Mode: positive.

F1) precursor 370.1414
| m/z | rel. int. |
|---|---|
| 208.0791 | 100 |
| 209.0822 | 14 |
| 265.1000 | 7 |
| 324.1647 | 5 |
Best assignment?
Ranked ion formulas (unconfirmed): C16H24N3O5S+, score 0.17. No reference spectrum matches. It comes off at 7.3 min.

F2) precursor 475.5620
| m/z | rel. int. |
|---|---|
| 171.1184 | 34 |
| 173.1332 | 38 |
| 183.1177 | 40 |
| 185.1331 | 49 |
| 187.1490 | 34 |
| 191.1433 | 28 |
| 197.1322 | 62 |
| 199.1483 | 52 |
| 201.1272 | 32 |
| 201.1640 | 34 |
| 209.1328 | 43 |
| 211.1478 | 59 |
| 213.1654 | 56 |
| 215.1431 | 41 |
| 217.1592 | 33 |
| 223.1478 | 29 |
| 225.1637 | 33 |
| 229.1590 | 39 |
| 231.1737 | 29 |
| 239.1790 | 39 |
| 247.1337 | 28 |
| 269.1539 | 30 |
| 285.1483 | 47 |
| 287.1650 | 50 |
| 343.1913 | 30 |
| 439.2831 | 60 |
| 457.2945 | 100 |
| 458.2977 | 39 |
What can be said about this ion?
Low-mass fragments fit 173.1332 C13H17+. Formula: undetermined. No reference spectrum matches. It comes off at 13.3 min.

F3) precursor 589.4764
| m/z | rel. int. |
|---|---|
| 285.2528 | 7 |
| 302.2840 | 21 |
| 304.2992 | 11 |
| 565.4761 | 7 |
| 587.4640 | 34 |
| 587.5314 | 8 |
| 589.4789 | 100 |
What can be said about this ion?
Ranked ion formulas (unconfirmed): C32H65N2O7+, score 0.18. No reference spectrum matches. It comes off at 19.9 min.

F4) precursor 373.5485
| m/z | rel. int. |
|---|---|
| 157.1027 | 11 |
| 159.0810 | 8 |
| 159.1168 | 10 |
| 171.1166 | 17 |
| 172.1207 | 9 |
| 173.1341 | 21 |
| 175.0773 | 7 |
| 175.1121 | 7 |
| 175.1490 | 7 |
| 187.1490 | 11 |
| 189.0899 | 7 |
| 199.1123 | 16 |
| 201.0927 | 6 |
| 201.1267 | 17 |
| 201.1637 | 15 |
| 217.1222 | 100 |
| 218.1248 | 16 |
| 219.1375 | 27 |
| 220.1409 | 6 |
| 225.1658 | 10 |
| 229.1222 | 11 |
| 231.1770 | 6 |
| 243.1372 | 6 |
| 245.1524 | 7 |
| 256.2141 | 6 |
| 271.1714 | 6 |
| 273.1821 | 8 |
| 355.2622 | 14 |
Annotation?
Low-mass fragments fit 171.1166 C13H15+, 159.1168 C12H15+. Formula: undetermined. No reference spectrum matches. It comes off at 16.1 min.

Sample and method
Species: Sorangium cellulosum
Acquired on: maXis 4G
Strain: So ceGT47
Extract: culture extract
Medium: P medium
Method: SPL-MS2
Title: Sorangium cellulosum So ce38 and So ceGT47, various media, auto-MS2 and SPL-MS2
